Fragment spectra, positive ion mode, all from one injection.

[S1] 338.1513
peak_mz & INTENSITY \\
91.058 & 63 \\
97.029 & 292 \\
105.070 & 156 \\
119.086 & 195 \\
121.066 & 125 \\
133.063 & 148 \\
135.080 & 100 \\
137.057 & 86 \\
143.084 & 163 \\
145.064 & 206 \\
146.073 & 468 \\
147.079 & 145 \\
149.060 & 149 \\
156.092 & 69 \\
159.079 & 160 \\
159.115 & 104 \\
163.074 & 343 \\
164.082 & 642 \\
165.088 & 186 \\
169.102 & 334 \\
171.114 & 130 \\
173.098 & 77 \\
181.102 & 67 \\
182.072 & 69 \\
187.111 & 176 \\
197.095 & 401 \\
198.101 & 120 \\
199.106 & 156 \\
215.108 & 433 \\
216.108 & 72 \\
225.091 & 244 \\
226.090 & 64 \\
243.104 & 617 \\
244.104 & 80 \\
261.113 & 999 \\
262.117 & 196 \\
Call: Reads as calcium adduct ion (CaC18H27O2Na+). tR 504 s.

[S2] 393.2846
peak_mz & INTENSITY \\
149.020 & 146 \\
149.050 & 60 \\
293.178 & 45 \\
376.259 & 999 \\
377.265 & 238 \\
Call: Precursor loses NH3 to 376.259. Best ion formula, uncertain: C21H37N4O3+. tR 1408 s.
Candidates for C21H33N3O3 [M+NH4]+, with the chance of each: CC(C)(C)C(=O)Nc1cc(NC(=O)C(C)(C)C)cc(NC(=O)C(C)(C)C)c1, p=0.25 | not listed, p=0.75

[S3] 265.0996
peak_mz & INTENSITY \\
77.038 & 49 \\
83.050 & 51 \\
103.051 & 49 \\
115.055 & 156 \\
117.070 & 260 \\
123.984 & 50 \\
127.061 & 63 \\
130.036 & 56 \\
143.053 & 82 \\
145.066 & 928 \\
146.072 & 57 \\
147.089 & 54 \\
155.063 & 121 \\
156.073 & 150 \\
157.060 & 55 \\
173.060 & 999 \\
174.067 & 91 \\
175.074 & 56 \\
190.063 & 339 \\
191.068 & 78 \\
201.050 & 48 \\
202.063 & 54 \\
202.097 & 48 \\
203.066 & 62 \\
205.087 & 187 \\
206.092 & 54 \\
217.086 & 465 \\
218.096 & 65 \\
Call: Reads as calcium adduct ion (CaC12H19NO3+). tR 379 s.

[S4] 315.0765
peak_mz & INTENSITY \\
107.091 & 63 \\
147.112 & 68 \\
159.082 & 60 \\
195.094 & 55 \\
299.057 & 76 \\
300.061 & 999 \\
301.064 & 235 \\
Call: Likely metal adduct ion. tR 752 s.

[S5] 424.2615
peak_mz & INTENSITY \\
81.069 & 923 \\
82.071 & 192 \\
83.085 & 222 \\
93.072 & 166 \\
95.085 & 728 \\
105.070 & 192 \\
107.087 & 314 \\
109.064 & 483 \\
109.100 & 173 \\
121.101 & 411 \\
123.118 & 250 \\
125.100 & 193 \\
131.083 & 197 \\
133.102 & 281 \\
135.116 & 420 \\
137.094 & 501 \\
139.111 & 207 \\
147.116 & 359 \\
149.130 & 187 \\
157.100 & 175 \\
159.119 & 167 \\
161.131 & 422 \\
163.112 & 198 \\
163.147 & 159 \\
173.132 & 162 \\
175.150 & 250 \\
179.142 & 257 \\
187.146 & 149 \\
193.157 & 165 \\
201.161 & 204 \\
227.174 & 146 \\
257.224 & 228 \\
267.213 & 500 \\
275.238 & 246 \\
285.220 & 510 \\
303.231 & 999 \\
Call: Best ion formula, uncertain: C30H34NO+. This spectrum alone may not be enough to confirm it. tR 845 s.
Candidates for C30H30O [M+NH4]+, with the chance of each: 2,4,5-tris(1-phenylethyl)phenol, CC(c1ccccc1)c1cc(C(C)c2ccccc2)c(C(C)c2ccccc2)cc1O, p=0.10 | 2,3,6-tris(1-phenylethyl)phenol, CC(c1ccccc1)c1ccc(C(C)c2ccccc2)c(C(C)c2ccccc2)c1O, p=0.09 | 2,4,6-tris(1-phenylethyl)phenol, CC(c1ccccc1)c1cc(C(C)c2ccccc2)c(O)c(C(C)c2ccccc2)c1, p=0.07 | 2,3,5-tris(1-phenylethyl)phenol, CC(c1ccccc1)c1cc(O)c(C(C)c2ccccc2)c(C(C)c2ccccc2)c1, p=0.03 | not listed, p=0.71

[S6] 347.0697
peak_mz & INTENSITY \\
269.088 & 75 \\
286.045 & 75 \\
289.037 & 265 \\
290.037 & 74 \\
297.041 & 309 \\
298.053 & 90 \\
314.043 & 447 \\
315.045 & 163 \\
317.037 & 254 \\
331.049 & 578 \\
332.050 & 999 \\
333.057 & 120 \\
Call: Likely metal adduct ion. tR 528 s.

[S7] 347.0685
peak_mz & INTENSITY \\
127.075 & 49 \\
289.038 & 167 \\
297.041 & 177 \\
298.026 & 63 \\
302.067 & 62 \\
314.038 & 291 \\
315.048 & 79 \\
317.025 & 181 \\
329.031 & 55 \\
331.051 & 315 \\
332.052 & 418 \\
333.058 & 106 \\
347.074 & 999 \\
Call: Likely metal adduct ion. tR 529 s.

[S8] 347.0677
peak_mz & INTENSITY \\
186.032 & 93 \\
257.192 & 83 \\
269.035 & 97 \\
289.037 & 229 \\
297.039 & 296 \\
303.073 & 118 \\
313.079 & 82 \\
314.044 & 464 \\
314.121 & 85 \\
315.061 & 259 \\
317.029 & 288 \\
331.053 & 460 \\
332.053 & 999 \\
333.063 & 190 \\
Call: Likely metal adduct ion. A better scan would help confirm this. tR 528 s.

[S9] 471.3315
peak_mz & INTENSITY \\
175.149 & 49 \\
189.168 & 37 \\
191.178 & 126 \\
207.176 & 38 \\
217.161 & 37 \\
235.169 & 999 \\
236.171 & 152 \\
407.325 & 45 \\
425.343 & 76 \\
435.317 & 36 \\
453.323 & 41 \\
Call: Best ion formula, uncertain: C26H47O7+. tR 1102 s.

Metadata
Acquired on: micrOTOF-Q II
Preparation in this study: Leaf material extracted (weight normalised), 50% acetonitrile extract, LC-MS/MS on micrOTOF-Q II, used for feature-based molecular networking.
Run type: pooled QC
Dataset: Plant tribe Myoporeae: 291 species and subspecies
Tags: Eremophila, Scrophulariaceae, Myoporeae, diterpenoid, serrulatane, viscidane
